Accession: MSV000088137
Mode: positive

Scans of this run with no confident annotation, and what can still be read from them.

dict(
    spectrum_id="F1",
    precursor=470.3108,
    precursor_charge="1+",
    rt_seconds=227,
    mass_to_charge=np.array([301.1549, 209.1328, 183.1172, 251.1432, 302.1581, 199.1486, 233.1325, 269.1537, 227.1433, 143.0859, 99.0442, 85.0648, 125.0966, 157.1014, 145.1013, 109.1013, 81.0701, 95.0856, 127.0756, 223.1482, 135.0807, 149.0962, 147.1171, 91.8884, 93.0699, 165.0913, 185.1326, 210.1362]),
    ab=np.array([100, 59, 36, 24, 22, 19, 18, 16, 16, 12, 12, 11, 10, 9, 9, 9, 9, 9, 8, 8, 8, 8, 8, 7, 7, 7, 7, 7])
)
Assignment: C25H44NO7+; most likely C25H40O7 as [M+NH4]+. No structure assigned. This scan alone may not settle the call.
Annotated peaks: m/z 81.0701 C6H9+; m/z 85.0648 C5H9O+; m/z 93.0699 C7H9+; m/z 95.0856 C7H11+; m/z 99.0442 C5H7O2+; m/z 109.1013 C8H13+; m/z 125.0966 C8H13O+; m/z 127.0756 C7H11O2+; m/z 135.0807 C9H11O+; m/z 143.0859 C11H11+; m/z 145.1013 C11H13+; m/z 147.1171 C11H15+; m/z 149.0962 C10H13O+; m/z 157.1014 C12H13+; m/z 165.0913 C10H13O2+; m/z 183.1172 C14H15+; m/z 185.1326 C14H17+; m/z 199.1486 C15H19+; m/z 209.1328 C16H17+; m/z 223.1482 C17H19+; m/z 227.1433 C16H19O+; m/z 233.1325 C18H17+; m/z 251.1432 C18H19O+

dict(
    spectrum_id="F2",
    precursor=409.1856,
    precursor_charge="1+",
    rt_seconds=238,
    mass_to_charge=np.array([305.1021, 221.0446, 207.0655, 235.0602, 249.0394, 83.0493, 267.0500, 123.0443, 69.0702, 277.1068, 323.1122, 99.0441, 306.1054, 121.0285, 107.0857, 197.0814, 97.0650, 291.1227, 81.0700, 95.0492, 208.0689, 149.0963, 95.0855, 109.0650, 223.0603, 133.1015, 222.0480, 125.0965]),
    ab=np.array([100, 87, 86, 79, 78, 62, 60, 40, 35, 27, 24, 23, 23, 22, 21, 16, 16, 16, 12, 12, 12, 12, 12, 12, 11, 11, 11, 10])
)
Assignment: C21H29O8+; most likely C21H28O8 as [M+H]+. No structure assigned.
Annotated peaks: m/z 69.0702 C5H9+; m/z 81.0700 C6H9+; m/z 83.0493 C5H7O+; m/z 95.0492 C6H7O+; m/z 95.0855 C7H11+; m/z 97.0650 C6H9O+; m/z 99.0441 C5H7O2+; m/z 107.0857 C8H11+; m/z 109.0650 C7H9O+; m/z 121.0285 C7H5O2+; m/z 123.0443 C7H7O2+; m/z 125.0965 C8H13O+; m/z 133.1015 C10H13+; m/z 149.0963 C10H13O+; m/z 197.0814 C10H13O4+; m/z 207.0655 C11H11O4+; m/z 221.0446 C11H9O5+ loss of C10H20O3; m/z 223.0603 C11H11O5+ loss of C10H18O3; m/z 235.0602 C12H11O5+ loss of C9H18O3; m/z 249.0394 C12H9O6+ loss of C9H20O2; m/z 267.0500 C12H11O7+ loss of C9H18O; m/z 277.1068 C15H17O5+ loss of C6H12O3; m/z 291.1227 C16H19O5+ loss of C5H10O3; m/z 305.1021 C16H17O6+ loss of C5H12O2; m/z 323.1122 C16H19O7+ loss of C5H10O

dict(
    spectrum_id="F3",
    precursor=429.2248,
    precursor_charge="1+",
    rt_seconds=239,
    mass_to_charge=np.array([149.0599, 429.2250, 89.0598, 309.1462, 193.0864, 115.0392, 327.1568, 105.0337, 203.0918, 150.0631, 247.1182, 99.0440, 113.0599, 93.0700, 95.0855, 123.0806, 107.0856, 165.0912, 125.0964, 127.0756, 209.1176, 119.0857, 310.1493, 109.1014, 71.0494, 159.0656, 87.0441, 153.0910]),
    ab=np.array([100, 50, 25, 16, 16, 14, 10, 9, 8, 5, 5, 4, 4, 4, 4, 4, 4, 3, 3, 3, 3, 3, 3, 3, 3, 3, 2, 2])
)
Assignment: C23H34NaO6+; most likely C23H34O6 as [M+Na]+. No structure assigned. Another ion of the same compound would help confirm this.
Annotated peaks: m/z 99.0440 C5H7O2+; m/z 105.0337 C7H5O+; m/z 115.0392 C5H7O3+; m/z 149.0599 C9H9O2+; m/z 193.0864 C11H13O3+; m/z 203.0918 C9H15O5+; m/z 247.1182 C11H19O6+ loss of C12H15Na; m/z 309.1462 C18H22NaO3+ loss of C5H12O3; m/z 327.1568 C18H24NaO4+ loss of C5H10O2; m/z 429.2250 precursor

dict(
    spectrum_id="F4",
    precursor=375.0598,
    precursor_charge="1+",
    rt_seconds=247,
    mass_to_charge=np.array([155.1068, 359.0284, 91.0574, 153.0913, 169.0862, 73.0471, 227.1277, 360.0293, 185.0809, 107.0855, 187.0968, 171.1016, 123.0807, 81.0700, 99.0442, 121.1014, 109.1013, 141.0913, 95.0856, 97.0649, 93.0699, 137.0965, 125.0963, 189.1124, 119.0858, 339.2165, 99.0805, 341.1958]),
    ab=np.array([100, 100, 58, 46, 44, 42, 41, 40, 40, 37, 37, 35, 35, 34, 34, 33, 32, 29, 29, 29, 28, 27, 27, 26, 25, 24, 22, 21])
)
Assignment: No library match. Formula candidates: C11H19O12S+, score 0.10. By mass alone: 171.1016 C9H15O3+, 169.0862 C9H13O3+, 155.1068 C9H15O2+, 153.0913 C9H13O2+, 141.0913 C8H13O2+, 137.0965 C9H13O+, 125.0963 C8H13O+, 123.0807 C8H11O+, 121.1014 C9H13+, 119.0858 C9H11+, 109.1013 C8H13+, 107.0855 C8H11+, 99.0805 C6H11O+, 99.0442 C5H7O2+, 97.0649 C6H9O+, 95.0856 C7H11+, 93.0699 C7H9+, 81.0700 C6H9+.

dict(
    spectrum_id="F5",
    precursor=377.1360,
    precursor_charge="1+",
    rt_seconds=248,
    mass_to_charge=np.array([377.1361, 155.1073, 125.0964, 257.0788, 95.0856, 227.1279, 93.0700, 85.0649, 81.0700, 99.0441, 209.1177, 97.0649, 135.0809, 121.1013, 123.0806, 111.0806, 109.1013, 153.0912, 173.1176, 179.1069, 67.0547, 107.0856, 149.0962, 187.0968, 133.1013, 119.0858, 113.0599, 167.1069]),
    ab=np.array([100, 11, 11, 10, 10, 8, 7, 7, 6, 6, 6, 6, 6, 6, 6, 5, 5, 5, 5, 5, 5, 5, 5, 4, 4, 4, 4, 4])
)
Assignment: Best ion formula, uncertain: C21H22NaO5+. Another ion of the same compound would help confirm this.
Annotated peaks: m/z 67.0547 C5H7+; m/z 81.0700 C6H9+; m/z 85.0649 C5H9O+; m/z 93.0700 C7H9+; m/z 95.0856 C7H11+; m/z 97.0649 C6H9O+; m/z 99.0441 C5H7O2+; m/z 107.0856 C8H11+; m/z 109.1013 C8H13+; m/z 111.0806 C7H11O+; m/z 113.0599 C6H9O2+; m/z 119.0858 C9H11+; m/z 121.1013 C9H13+; m/z 123.0806 C8H11O+; m/z 125.0964 C8H13O+; m/z 133.1013 C10H13+; m/z 135.0809 C9H11O+; m/z 149.0962 C10H13O+; m/z 153.0912 C9H13O2+; m/z 155.1073 C9H15O2+; m/z 167.1069 C10H15O2+; m/z 173.1176 C9H17O3+; m/z 179.1069 C11H15O2+ loss of C10H7NaO3; m/z 187.0968 C9H15O4+ loss of C12H7NaO; m/z 209.1177 C12H17O3+ loss of C9H5NaO2; m/z 257.0788 C13H14NaO4+ loss of C8H8O; m/z 377.1361 precursor

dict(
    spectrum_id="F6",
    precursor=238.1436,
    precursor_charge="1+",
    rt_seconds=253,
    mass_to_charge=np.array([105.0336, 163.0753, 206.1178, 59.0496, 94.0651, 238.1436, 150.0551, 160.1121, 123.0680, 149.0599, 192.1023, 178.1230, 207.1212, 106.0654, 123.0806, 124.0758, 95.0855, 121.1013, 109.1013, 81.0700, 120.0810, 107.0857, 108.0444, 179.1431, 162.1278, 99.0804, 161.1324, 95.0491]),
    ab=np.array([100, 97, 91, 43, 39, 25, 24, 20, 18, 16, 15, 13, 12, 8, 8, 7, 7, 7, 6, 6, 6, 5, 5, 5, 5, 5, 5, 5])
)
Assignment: Best ion formula, uncertain: C13H20NO3+. Another ion of the same compound would help confirm this.
Annotated peaks: m/z 59.0496 C3H7O+ loss of C10H13NO2; m/z 81.0700 C6H9+ loss of C7H11NO3; m/z 94.0651 C6H8N+ loss of C7H12O3; m/z 95.0491 C6H7O+ loss of C7H13NO2; m/z 95.0855 C7H11+ loss of C6H9NO3; m/z 99.0804 C6H11O+ loss of C7H9NO2; m/z 105.0336 C7H5O+ loss of C6H15NO2; m/z 106.0654 C7H8N+ loss of C6H12O3; m/z 107.0857 C8H11+ loss of C5H9NO3; m/z 108.0444 C6H6NO+ loss of C7H14O2; m/z 109.1013 C8H13+ loss of C5H7NO3; m/z 120.0810 C8H10N+ loss of C5H10O3; m/z 121.1013 C9H13+ loss of C4H7NO3; m/z 123.0680 C7H9NO+•; m/z 123.0806 C8H11O+ loss of C5H9NO2; m/z 124.0758 C7H10NO+ loss of C6H10O2; m/z 149.0599 C9H9O2+ loss of C4H11NO; m/z 150.0551 C8H8NO2+ loss of C5H12O; m/z 160.1121 C11H14N+ loss of C2H6O3; m/z 161.1324 C12H17+ loss of CH3NO3; m/z 162.1278 C11H16N+ loss of C2H4O3; m/z 163.0753 C10H11O2+ loss of C3H9NO; m/z 178.1230 C11H16NO+ loss of C2H4O2; m/z 179.1431 C12H19O+ loss of CHNO2; m/z 192.1023 C11H14NO2+ loss of C2H6O; m/z 206.1178 C12H16NO2+ loss of CH4O; m/z 238.1436 precursor

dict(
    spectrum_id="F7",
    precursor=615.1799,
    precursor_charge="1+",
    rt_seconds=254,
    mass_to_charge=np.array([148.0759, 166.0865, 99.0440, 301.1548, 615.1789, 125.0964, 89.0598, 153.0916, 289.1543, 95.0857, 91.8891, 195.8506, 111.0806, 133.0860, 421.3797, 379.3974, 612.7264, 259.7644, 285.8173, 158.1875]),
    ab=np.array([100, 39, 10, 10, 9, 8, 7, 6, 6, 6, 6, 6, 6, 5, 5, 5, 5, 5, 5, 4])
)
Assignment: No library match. Formula candidates: C27H32N2NaO13+, score 0.48; C33H31N2O8S+, score 0.14. By mass alone: 166.0865 C9H12NO2+, 153.0916 C9H13O2+, 133.0860 C6H13O3+, 125.0964 C8H13O+, 111.0806 C7H11O+, 99.0440 C5H7O2+, 95.0857 C7H11+, 89.0598 C4H9O2+.

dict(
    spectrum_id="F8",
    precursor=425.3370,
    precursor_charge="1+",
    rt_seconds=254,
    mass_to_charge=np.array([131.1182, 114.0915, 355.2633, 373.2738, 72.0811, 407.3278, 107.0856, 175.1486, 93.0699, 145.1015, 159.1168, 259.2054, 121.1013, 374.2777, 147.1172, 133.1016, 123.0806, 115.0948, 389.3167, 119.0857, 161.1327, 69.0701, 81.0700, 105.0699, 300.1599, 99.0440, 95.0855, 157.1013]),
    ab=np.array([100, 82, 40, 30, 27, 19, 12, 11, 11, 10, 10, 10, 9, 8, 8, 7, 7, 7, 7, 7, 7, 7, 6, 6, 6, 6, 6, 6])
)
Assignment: Best ion formula, uncertain: C24H45N2O4+. Another ion of the same compound would help confirm this.
Annotated peaks: m/z 69.0701 C5H9+; m/z 72.0811 C4H10N+; m/z 81.0700 C6H9+; m/z 93.0699 C7H9+; m/z 95.0855 C7H11+; m/z 99.0440 C5H7O2+; m/z 105.0699 C8H9+; m/z 107.0856 C8H11+; m/z 114.0915 C6H12NO+; m/z 119.0857 C9H11+; m/z 121.1013 C9H13+; m/z 123.0806 C8H11O+; m/z 131.1182 C6H15N2O+; m/z 133.1016 C10H13+; m/z 145.1015 C11H13+; m/z 147.1172 C11H15+; m/z 157.1013 C12H13+; m/z 159.1168 C12H15+; m/z 161.1327 C12H17+; m/z 175.1486 C13H19+; m/z 389.3167 C24H41N2O2+ loss of 2 H2O; m/z 407.3278 C24H43N2O3+ loss of H2O

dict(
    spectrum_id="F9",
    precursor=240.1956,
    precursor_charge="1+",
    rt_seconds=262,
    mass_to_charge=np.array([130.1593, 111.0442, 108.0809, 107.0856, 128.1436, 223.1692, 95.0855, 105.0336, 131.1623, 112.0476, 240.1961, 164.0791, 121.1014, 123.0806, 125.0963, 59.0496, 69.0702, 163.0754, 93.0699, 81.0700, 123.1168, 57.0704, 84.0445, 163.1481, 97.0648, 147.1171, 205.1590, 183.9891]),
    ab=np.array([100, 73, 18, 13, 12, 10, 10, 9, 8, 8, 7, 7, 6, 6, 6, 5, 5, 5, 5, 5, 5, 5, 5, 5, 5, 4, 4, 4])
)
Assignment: Ion formula C14H26NO2+; adduct and structure open. This scan alone may not settle the call.
Annotated peaks: m/z 57.0704 C4H9+ loss of C10H17NO2; m/z 59.0496 C3H7O+ loss of C11H19NO; m/z 69.0702 C5H9+ loss of C9H17NO2; m/z 81.0700 C6H9+ loss of C8H17NO2; m/z 93.0699 C7H9+ loss of C7H17NO2; m/z 95.0855 C7H11+ loss of C7H15NO2; m/z 97.0648 C6H9O+ loss of C8H17NO; m/z 105.0336 C7H5O+ loss of C7H21NO; m/z 107.0856 C8H11+ loss of C6H15NO2; m/z 111.0442 C6H7O2+ loss of C8H19N; m/z 121.1014 C9H13+ loss of C5H13NO2; m/z 123.0806 C8H11O+ loss of C6H15NO; m/z 123.1168 C9H15+ loss of C5H11NO2; m/z 125.0963 C8H13O+ loss of C6H13NO; m/z 147.1171 C11H15+ loss of C3H11NO2; m/z 163.1481 C12H19+ loss of C2H7NO2; m/z 205.1590 C14H21O+ loss of H2O + NH3; m/z 223.1692 C14H23O2+ loss of NH3; m/z 240.1961 precursor

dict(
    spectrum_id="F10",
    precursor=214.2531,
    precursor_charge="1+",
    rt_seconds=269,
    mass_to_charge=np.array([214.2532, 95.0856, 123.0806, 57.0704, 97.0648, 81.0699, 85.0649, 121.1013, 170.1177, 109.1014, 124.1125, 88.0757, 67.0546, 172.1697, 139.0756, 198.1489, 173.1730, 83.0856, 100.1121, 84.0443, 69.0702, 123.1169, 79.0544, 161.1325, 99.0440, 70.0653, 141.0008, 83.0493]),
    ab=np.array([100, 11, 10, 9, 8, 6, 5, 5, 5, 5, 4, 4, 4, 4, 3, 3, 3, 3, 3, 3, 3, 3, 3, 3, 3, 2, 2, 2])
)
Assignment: Ion formula C14H32N+; adduct and structure open.

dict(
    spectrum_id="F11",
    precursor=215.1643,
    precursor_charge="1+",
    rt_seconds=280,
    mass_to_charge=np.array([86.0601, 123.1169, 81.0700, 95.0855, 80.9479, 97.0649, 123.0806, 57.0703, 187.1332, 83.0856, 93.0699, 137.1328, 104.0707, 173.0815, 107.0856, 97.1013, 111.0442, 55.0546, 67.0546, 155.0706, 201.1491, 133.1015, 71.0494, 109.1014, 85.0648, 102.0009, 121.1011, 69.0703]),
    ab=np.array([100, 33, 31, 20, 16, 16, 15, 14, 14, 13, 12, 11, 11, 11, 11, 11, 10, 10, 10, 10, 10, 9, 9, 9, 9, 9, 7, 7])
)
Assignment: Ion formula C12H23O3+; adduct and structure open.
Annotated peaks: m/z 55.0546 C4H7+ loss of C8H16O3; m/z 57.0703 C4H9+ loss of C8H14O3; m/z 67.0546 C5H7+ loss of C7H16O3; m/z 69.0703 C5H9+ loss of C7H14O3; m/z 71.0494 C4H7O+ loss of C8H16O2; m/z 81.0700 C6H9+ loss of C6H14O3; m/z 83.0856 C6H11+ loss of C6H12O3; m/z 85.0648 C5H9O+ loss of C7H14O2; m/z 93.0699 C7H9+ loss of C5H14O3; m/z 95.0855 C7H11+ loss of C5H12O3; m/z 97.0649 C6H9O+ loss of C6H14O2; m/z 97.1013 C7H13+ loss of C5H10O3; m/z 107.0856 C8H11+ loss of C4H12O3; m/z 109.1014 C8H13+ loss of C4H10O3; m/z 111.0442 C6H7O2+ loss of C6H16O; m/z 121.1011 C9H13+ loss of C3H10O3; m/z 123.1169 C9H15+ loss of C3H8O3; m/z 133.1015 C10H13+ loss of C2H10O3; m/z 137.1328 C10H17+ loss of C2H6O3; m/z 187.1332 C10H19O3+ loss of C2H4; m/z 201.1491 C11H21O3+ loss of CH2

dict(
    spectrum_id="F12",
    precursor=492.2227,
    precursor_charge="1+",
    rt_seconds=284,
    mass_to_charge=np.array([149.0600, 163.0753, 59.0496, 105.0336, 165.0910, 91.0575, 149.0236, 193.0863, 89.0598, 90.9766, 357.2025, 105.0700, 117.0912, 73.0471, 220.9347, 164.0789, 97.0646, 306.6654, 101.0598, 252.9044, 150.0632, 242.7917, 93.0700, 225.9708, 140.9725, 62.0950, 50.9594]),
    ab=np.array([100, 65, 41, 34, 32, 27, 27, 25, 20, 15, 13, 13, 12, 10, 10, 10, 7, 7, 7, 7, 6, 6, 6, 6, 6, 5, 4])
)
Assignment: Best ion formula, uncertain: C25H34NO9+.
Annotated peaks: m/z 59.0496 C3H7O+; m/z 89.0598 C4H9O2+; m/z 93.0700 C7H9+; m/z 97.0646 C6H9O+; m/z 101.0598 C5H9O2+; m/z 105.0336 C7H5O+; m/z 105.0700 C8H9+; m/z 117.0912 C6H13O2+; m/z 149.0236 C8H5O3+; m/z 149.0600 C9H9O2+; m/z 163.0753 C10H11O2+; m/z 165.0910 C10H13O2+; m/z 193.0863 C11H13O3+
Ranked candidates for C25H30O9 [M+NH4]+: O=C(OCCOCCOCCOCCOCCOC(=O)c1ccccc1)C(=O)c1ccccc1, p=19%; not listed, p=81%

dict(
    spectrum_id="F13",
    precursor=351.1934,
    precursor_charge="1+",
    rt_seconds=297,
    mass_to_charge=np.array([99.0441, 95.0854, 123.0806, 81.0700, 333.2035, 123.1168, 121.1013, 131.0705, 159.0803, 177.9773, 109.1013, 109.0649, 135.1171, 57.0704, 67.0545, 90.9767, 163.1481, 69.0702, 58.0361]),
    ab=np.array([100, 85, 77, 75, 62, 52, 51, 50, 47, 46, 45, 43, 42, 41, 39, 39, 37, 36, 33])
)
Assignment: Best ion formula, uncertain: C18H32KO4+. Another ion of the same compound would help confirm this.
Annotated peaks: m/z 57.0704 C4H9+; m/z 67.0545 C5H7+; m/z 69.0702 C5H9+; m/z 81.0700 C6H9+; m/z 95.0854 C7H11+; m/z 99.0441 C5H7O2+; m/z 109.0649 C7H9O+; m/z 109.1013 C8H13+; m/z 121.1013 C9H13+; m/z 123.0806 C8H11O+; m/z 123.1168 C9H15+; m/z 131.0705 C6H11O3+; m/z 135.1171 C10H15+; m/z 159.0803 C11H11O+ loss of C7H21KO3; m/z 163.1481 C12H19+ loss of C6H13KO4

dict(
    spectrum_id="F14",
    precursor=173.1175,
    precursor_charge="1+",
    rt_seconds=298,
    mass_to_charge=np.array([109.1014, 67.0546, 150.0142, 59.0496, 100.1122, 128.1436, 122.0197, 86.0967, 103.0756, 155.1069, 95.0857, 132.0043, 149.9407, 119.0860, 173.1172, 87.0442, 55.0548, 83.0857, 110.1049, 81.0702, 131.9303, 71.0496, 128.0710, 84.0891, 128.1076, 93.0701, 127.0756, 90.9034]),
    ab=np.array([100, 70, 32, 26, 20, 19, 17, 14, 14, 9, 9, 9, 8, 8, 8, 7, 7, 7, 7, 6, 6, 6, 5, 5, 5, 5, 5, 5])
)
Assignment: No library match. No formula scored well. Losses from the precursor: CH2O2 + H2O to 109.1014. By mass alone: 155.1069 C9H15O2+, 128.1076 C7H14NO+, 128.0710 C6H10NO2+, 109.1014 C8H13+, 103.0756 C5H11O2+, 100.1122 C6H14N+, 95.0857 C7H11+, 87.0442 C4H7O2+, 83.0857 C6H11+, 81.0702 C6H9+, 71.0496 C4H7O+, 67.0546 C5H7+, 59.0496 C3H7O+, 55.0548 C4H7+.

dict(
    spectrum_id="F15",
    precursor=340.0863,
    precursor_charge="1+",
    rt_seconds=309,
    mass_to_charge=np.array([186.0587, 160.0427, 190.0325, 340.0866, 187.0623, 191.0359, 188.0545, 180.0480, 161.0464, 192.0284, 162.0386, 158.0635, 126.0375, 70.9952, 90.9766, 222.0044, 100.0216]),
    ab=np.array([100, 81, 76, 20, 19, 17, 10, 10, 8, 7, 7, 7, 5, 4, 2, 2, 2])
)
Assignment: [M+H]+ of C15H18N2O3S2; a weak lead is CN1C(C(=O)O)CSC1C1CCSC(c2ccccc2O)=N1 or something close to it. Class: Carboxylic acids and derivatives. The selected precursor is its M+1 isotope peak.

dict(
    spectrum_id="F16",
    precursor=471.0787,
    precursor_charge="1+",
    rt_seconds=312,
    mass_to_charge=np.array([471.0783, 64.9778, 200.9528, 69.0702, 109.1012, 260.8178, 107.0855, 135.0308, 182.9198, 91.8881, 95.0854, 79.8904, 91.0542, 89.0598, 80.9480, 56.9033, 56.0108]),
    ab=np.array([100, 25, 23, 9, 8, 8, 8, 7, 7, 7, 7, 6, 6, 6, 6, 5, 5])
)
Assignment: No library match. No formula scored well. By mass alone: 135.0308 C5H3N4O+, 109.1012 C8H13+, 107.0855 C8H11+, 95.0854 C7H11+, 91.0542 C7H7+, 89.0598 C4H9O2+, 69.0702 C5H9+.

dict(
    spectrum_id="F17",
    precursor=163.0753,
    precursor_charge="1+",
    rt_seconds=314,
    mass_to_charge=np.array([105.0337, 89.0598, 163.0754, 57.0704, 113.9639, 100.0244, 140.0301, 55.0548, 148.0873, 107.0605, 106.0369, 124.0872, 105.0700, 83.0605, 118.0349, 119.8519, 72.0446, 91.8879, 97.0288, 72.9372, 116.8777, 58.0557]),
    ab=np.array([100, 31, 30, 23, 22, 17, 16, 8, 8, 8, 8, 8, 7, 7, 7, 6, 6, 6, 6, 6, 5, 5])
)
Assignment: Ion formula C10H11O2+; adduct and structure open. This scan alone may not settle the call.

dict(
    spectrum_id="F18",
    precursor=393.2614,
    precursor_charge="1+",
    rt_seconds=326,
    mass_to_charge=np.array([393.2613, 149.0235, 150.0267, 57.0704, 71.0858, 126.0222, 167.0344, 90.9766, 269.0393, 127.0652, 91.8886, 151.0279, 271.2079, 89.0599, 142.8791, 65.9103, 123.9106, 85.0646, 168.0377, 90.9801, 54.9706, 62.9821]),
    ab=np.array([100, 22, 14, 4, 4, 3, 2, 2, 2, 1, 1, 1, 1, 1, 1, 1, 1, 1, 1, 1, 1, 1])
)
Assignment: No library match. No formula scored well. By mass alone: 89.0599 C4H9O2+, 85.0646 C5H9O+, 71.0858 C5H11+, 57.0704 C4H9+.

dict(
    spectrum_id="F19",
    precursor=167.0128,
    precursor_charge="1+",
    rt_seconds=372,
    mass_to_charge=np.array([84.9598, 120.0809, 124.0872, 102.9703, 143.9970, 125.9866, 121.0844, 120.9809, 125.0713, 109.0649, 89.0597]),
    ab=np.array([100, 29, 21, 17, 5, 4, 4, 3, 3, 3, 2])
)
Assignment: Likely calcium adduct ion: CaC5H7N2O2+.
